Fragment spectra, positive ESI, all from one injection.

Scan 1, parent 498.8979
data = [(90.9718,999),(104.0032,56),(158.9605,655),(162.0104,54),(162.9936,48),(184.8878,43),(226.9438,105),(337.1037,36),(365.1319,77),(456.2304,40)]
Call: Reads as inorganic or metal-containing ion. Elutes at 12.0 min.

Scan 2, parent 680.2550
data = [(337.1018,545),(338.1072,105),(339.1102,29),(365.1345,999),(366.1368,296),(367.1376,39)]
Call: Formula candidates: C32H42NO15+ (score 0.19, explains 91%). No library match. Elutes at 6.3 min.

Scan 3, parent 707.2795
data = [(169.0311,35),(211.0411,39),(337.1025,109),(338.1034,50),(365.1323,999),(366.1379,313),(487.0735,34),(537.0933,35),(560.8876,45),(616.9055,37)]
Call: Tentative composition C40H44NaO10+. This ion alone may not settle the call. Elutes at 7.1 min.

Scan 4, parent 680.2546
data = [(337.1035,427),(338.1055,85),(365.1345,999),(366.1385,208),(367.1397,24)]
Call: Formula candidates: C30H43NNaO15+ (score 0.08, explains 100%). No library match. Elutes at 11.5 min.

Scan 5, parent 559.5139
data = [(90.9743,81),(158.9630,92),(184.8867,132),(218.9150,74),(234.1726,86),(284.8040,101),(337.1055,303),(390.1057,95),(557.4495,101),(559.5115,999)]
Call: Tentative composition C34H68N2NaO2+. This ion alone may not settle the call. Elutes at 10.4 min.

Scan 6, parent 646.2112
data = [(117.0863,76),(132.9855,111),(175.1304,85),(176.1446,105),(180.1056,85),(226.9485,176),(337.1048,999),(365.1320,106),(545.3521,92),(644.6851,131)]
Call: Tentative composition C31H36NO14+. Elutes at 11.8 min.
Fragment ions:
  365.1320 C22H21O5+
  337.1048 C20H17O5+
  175.1304 C9H19O3+

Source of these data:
Mass spectrometer: maXis
This injection: run type: blank
Project: Letrozole Treated Mice Fecal Metabolome
